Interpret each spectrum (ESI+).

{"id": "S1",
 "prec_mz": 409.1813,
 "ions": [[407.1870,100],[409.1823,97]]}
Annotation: Composition C16H34KO9+; not identified further. Another ion of the same compound would help confirm this. RT 158 s.

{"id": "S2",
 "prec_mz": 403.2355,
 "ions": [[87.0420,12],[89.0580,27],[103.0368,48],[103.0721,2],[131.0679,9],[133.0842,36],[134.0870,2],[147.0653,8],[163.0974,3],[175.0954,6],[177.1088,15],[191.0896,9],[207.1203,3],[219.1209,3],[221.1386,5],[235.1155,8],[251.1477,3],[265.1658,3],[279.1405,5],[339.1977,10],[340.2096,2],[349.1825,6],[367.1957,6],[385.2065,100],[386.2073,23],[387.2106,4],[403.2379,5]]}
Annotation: Likely magnesium adduct ion: MgC14H36N4O6Na+. (p = 0.73). RT 161 s.

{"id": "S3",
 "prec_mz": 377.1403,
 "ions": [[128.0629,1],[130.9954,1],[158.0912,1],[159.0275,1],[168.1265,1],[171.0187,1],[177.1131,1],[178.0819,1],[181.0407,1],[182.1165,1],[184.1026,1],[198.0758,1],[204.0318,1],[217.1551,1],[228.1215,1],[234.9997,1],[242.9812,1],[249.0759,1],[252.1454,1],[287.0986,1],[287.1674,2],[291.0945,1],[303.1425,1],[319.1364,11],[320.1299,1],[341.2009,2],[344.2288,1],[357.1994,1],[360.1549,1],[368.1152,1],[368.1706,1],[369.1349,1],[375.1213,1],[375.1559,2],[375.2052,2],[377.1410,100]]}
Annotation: Best ion formula, uncertain: C14H26NaO10+. This scan alone may not settle the call. RT 155 s.

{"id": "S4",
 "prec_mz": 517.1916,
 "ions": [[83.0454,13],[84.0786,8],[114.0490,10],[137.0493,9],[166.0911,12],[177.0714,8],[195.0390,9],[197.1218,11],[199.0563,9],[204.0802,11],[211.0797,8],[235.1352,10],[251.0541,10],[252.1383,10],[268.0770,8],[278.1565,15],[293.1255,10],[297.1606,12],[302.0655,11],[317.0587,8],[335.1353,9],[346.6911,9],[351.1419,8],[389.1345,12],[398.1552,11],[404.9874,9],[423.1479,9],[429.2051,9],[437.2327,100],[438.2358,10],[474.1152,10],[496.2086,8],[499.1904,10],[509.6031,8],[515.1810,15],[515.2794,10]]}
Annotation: Mass differences fit SO3 to 437.2327. By mass alone: 84.0786 C5H10N+. RT 156 s.

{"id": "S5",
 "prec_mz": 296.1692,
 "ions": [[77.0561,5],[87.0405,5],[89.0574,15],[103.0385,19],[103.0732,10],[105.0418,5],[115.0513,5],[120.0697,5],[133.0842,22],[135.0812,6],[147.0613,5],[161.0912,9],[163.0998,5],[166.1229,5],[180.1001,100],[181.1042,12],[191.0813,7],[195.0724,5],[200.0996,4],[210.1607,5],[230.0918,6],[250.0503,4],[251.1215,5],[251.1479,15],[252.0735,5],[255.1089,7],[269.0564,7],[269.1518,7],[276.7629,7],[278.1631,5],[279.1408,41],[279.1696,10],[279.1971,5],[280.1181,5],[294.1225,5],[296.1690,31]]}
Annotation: Best ion formula, uncertain: C12H26NO7+. This scan alone may not settle the call. (p = 0.90). RT 158 s.
Annotated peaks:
m/z 89.0574 C4H9O2+
m/z 103.0385 C4H7O3+
m/z 103.0732 C5H11O2+
m/z 133.0842 C6H13O3+
m/z 180.1001 C10H14NO2+
m/z 251.1479 C11H23O6+ (loss of CH3NO)
m/z 279.1408 C12H23O7+ (loss of NH3)
m/z 296.1690 C12H26NO7+ precursor

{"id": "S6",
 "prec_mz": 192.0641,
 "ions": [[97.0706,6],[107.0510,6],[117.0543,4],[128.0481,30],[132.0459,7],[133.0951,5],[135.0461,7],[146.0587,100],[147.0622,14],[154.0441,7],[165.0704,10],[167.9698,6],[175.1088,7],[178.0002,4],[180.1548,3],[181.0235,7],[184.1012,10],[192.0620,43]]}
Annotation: Likely (2-oxo-2,3-dihydro-1H-indol-3-yl)acetic acid, O=C(O)CC1C(O)=Nc2ccccc21 (C10H9NO3, [M+H]+). Class: Indoles and derivatives. This scan alone may not settle the call. (p = 0.82). RT 157 s.
Structure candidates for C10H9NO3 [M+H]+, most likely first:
(2-oxo-2,3-dihydro-1H-indol-3-yl)acetic acid, O=C(O)CC1C(O)=Nc2ccccc21 0.82
none of these 0.18
Annotated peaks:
m/z 128.0481 C9H6N+ (loss of CH2O2 + H2O)
m/z 146.0587 C9H8NO+ (loss of CH2O2)
m/z 192.0620 C10H10NO3+ precursor

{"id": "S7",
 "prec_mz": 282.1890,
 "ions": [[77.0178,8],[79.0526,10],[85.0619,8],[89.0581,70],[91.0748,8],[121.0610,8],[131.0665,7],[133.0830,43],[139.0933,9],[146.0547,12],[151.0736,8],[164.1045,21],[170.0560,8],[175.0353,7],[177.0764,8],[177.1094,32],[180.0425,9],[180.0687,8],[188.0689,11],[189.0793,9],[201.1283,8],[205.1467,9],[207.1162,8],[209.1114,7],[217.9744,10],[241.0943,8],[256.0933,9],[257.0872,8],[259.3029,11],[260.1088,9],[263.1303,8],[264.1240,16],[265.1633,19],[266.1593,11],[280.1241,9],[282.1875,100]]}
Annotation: Best ion formula, uncertain: C12H28NO6+. This scan alone may not settle the call. (p = 0.82). RT 158 s.
Annotated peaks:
m/z 79.0526 C6H7+
m/z 89.0581 C4H9O2+
m/z 91.0748 C4H11O2+
m/z 133.0830 C6H13O3+
m/z 151.0736 C9H11O2+
m/z 164.1045 C10H14NO+
m/z 177.1094 C8H17O4+
m/z 265.1633 C12H25O6+ (loss of NH3)
m/z 266.1593 C11H24NO6+ (loss of CH4)
m/z 282.1875 C12H28NO6+ precursor

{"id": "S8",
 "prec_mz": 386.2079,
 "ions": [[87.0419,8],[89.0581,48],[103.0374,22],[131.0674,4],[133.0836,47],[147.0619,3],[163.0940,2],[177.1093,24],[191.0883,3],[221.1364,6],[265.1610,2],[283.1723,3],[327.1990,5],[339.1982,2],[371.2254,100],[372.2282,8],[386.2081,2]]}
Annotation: Likely magnesium adduct ion: MgC13H34N2O9+. (p = 0.74). RT 161 s.

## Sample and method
Species: Homo sapiens
Acquired on: maXis impact HD
Run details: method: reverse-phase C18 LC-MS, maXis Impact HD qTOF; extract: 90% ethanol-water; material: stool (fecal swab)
Dataset: American Gut Phase 1 - Metabolomics
Accession: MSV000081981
